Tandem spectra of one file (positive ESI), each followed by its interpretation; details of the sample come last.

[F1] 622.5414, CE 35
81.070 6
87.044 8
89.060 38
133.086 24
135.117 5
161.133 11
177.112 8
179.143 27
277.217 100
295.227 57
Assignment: By mass alone: 161.133 C12H17+, 135.117 C10H15+, 89.060 C4H9O2+, 87.044 C4H7O2+, 81.070 C6H9+. Often a marker: 89.060 (polyethylene glycol unit); isomers are possible. The spectrum may be mixed. It comes off at 300 s.

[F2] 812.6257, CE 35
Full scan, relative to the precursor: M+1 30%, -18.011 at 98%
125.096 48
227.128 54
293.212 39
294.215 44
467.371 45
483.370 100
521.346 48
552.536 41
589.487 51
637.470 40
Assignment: By mass alone: 125.096 C8H13O+. It comes off at 295 s.

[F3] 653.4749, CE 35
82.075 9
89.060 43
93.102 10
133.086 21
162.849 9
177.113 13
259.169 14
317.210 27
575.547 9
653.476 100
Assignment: By mass alone: 89.060 C4H9O2+. Often a marker: 89.060 (polyethylene glycol unit); isomers are possible. It comes off at 300 s.

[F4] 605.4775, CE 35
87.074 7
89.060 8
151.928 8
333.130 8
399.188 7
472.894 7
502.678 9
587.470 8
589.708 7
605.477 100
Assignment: Ion formula probably C37H65O6+. This scan alone may not settle the call. It comes off at 299 s.

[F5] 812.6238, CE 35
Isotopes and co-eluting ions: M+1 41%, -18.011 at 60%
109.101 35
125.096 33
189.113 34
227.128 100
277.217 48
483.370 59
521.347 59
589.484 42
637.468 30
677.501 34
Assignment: Likely formula C46H82O10 ([M+NH4]+, ion C46H86NO10+). This scan alone may not settle the call. Estimated probability 0.77. It comes off at 292 s.

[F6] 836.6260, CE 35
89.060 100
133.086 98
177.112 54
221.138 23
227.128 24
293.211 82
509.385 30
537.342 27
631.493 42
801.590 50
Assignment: Mass differences fit H2O + NH3 to 801.590. By mass alone: 89.060 C4H9O2+. Often a marker: 89.060 (polyethylene glycol unit); isomers are possible. The spectrum may be mixed. It comes off at 295 s.

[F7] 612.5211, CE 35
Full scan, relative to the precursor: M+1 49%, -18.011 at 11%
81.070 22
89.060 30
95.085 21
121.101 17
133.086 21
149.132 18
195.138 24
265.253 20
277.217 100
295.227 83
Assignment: Fragment formulas: 295.227 C18H31O3+, 277.217 C18H29O2+. Ion formula probably C36H70NO6+. Estimated probability 0.68. It comes off at 297 s.

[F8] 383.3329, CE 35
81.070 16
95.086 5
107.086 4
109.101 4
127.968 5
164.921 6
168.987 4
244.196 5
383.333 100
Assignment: Tentatively 3,5-cholestadien-7-one, CC(C)CCCC(C)C1CCC2C3C(=O)C=C4C=CCCC4(C)C3CCC12C or a related isomer (C27H42O, [M+H]+). Likely class: Steroids and steroid derivatives. This scan alone may not settle the call. Estimated probability 0.50. It comes off at 291 s.
Ranked candidates for C27H42O [M+H]+: 3,5-cholestadien-7-one, CC(C)CCCC(C)C1CCC2C3C(=O)C=C4C=CCCC4(C)C3CCC12C (0.37); CC(C)CCCC(C)C1CCC2C3=CC=C4CC(=O)CCC4(C)C3CCC21C (0.18); CC(C)CCCC(C)C1CCC2C3=CC(=O)C4CC=CCC4(C)C3CCC21C (0.06); other (0.39)

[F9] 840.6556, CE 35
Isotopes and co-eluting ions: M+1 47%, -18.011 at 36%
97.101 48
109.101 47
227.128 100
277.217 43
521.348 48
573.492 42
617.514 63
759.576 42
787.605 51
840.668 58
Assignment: By mass alone: 109.101 C8H13+, 97.101 C7H13+. It comes off at 293 s.

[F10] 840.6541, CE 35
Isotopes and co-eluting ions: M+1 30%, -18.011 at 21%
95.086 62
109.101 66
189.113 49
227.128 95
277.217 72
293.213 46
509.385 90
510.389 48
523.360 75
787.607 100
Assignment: By mass alone: 109.101 C8H13+, 95.086 C7H11+. It comes off at 290 s.

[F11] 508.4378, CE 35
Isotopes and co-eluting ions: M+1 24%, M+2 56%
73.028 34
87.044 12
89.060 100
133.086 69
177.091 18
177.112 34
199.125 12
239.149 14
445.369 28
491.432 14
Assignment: Ion formula probably C31H58NO4+. This scan alone may not settle the call. Estimated probability 0.75. It comes off at 299 s.

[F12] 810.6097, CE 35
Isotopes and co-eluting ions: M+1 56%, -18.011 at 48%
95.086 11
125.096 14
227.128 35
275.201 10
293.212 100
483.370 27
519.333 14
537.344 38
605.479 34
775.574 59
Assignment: Mass differences fit H2O + NH3 to 775.574. By mass alone: 125.096 C8H13O+, 95.086 C7H11+. It comes off at 293 s.

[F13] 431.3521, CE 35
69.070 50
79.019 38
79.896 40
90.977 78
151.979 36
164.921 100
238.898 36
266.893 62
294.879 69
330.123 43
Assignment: Ion formula C28H47O3+; adduct and structure open. This scan alone may not settle the call. Some main peaks are unassigned, so the spectrum may be mixed. It comes off at 300 s.

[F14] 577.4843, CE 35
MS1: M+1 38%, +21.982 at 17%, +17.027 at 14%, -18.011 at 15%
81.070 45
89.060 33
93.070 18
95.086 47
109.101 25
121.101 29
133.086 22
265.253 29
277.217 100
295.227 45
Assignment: Ion formula C36H65O5+; adduct and structure open. This scan alone may not settle the call. Estimated probability 0.96. It comes off at 289 s.

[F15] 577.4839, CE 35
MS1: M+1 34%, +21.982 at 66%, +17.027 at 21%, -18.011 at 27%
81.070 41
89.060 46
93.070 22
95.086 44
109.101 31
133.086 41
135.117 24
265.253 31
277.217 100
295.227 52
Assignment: Ion formula probably C36H65O5+. This scan alone may not settle the call. Estimated probability 0.73. It comes off at 292 s.

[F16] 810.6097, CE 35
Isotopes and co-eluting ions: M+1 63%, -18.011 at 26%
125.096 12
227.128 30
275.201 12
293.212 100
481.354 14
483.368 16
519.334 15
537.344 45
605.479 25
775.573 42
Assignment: Mass differences fit H2O + NH3 to 775.573. By mass alone: 125.096 C8H13O+. It comes off at 289 s.

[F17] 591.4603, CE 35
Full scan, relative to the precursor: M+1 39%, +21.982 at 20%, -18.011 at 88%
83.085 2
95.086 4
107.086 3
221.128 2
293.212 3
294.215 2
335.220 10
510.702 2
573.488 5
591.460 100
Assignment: By mass alone: 107.086 C8H11+, 95.086 C7H11+, 83.085 C6H11+. It comes off at 292 s.

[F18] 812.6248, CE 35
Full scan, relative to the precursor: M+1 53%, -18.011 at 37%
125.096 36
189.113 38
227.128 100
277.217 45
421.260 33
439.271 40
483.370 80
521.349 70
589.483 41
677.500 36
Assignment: Peaks explained: 483.370 C28H51O6+, 227.128 C12H19O4+. Likely formula C46H82O10 ([M+NH4]+, ion C46H86NO10+). Estimated probability 0.82. It comes off at 289 s.

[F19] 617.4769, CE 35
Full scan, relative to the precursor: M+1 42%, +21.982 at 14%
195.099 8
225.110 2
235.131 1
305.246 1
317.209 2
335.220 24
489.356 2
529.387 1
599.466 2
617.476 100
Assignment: Fragment formulas: 335.220 C18H32NaO4+, 195.099 C9H16NaO3+. Likely formula C36H66O6 ([M+Na]+, ion C36H66NaO6+). Likely class: Fatty Acyls. Estimated probability 0.88. It comes off at 291 s.

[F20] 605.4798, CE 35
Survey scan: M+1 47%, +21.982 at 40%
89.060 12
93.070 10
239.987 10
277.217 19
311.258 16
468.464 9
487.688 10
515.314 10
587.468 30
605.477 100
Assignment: Ion formula probably C37H65O6+. This scan alone may not settle the call. It comes off at 296 s.

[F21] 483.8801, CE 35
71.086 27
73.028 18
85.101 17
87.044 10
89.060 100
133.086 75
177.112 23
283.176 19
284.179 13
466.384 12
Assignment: By mass alone: 89.060 C4H9O2+, 87.044 C4H7O2+, 85.101 C6H13+, 73.028 C3H5O2+, 71.086 C5H11+. Often a marker: 89.060 (polyethylene glycol unit); isomers are possible. The spectrum may be mixed. It comes off at 298 s.

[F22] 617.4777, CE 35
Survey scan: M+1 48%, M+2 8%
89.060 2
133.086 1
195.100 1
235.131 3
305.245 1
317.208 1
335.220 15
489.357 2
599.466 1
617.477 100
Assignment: Main product ions: 335.220 C18H32NaO4+, 235.131 C12H20NaO3+. Likely formula C36H66O6 ([M+Na]+, ion C36H66NaO6+). Likely class: Fatty Acyls. Estimated probability 0.88. It comes off at 294 s.

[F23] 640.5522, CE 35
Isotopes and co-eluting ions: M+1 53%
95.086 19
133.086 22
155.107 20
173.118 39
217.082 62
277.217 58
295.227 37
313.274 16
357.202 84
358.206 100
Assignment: By mass alone: 173.118 C9H17O3+, 155.107 C9H15O2+, 95.086 C7H11+. It comes off at 290 s.

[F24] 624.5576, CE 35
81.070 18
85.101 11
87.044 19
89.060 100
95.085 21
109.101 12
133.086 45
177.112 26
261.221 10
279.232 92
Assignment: Ion formula probably C38H74NO5+. This spectrum alone may not be enough to confirm it. Estimated probability 0.82. The spectrum may be mixed. It comes off at 297 s.

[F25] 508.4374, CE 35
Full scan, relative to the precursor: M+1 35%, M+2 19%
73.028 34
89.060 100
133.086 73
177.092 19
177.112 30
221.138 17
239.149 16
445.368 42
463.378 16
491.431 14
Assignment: Ion formula probably C31H58NO4+. This scan alone may not settle the call. Estimated probability 0.75. It comes off at 293 s.

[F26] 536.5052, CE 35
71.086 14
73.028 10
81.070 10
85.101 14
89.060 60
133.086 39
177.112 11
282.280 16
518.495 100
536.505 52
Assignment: Ion formula probably C34H66NO3+. This spectrum alone may not be enough to confirm it. Estimated probability 0.78. The spectrum may be mixed. It comes off at 299 s.

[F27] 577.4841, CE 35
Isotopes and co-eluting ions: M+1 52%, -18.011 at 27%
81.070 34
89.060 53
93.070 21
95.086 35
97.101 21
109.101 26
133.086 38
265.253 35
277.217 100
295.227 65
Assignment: Ion formula probably C36H65O5+. Another ion of the same compound would help confirm this. Estimated probability 0.81. It comes off at 297 s.

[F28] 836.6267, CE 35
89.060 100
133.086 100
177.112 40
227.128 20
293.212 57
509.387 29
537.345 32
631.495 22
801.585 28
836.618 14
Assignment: By mass alone: 89.060 C4H9O2+. Often a marker: 89.060 (polyethylene glycol unit); isomers are possible. It comes off at 298 s.

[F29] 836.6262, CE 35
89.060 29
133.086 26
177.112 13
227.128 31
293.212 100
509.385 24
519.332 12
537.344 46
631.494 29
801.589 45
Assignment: Mass differences fit H2O + NH3 to 801.589. By mass alone: 89.060 C4H9O2+. Often a marker: 89.060 (polyethylene glycol unit); isomers are possible. The spectrum may be mixed. It comes off at 288 s.

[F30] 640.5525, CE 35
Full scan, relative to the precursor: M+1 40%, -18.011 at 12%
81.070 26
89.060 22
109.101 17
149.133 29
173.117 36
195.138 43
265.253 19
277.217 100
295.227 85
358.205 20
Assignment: By mass alone: 173.117 C9H17O3+, 149.133 C11H17+, 109.101 C8H13+, 89.060 C4H9O2+, 81.070 C6H9+. Often a marker: 89.060 (polyethylene glycol unit); isomers are possible. It comes off at 293 s.

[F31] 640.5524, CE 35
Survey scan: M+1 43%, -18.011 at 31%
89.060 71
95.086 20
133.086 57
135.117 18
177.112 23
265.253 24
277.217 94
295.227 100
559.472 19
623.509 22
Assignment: By mass alone: 135.117 C10H15+, 95.086 C7H11+, 89.060 C4H9O2+. Often a marker: 89.060 (polyethylene glycol unit); isomers are possible. It comes off at 299 s.

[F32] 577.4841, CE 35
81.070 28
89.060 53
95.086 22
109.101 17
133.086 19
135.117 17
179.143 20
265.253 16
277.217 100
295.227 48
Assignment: Main product ions: 295.227 C18H31O3+, 277.217 C18H29O2+, 95.086 C7H11+, 81.070 C6H9+. Ion formula probably C36H65O5+. Estimated probability 0.63. The spectrum may be mixed. It comes off at 300 s.

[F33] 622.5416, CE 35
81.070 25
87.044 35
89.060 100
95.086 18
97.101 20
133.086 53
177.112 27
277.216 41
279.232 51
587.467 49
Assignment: By mass alone: 97.101 C7H13+, 95.086 C7H11+, 89.060 C4H9O2+, 87.044 C4H7O2+, 81.070 C6H9+. Often a marker: 89.060 (polyethylene glycol unit); isomers are possible. The spectrum may be mixed. It comes off at 294 s.

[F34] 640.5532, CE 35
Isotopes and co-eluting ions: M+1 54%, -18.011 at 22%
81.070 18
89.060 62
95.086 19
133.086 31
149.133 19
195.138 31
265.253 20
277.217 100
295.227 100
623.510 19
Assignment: By mass alone: 149.133 C11H17+, 95.086 C7H11+, 89.060 C4H9O2+, 81.070 C6H9+. Often a marker: 89.060 (polyethylene glycol unit); isomers are possible. It comes off at 296 s.

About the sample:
Mass spectrometer: Obitrap ID-X Tribrid
Method: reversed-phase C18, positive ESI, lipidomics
Run type: pooled QC
Sample: material: Bone
Study: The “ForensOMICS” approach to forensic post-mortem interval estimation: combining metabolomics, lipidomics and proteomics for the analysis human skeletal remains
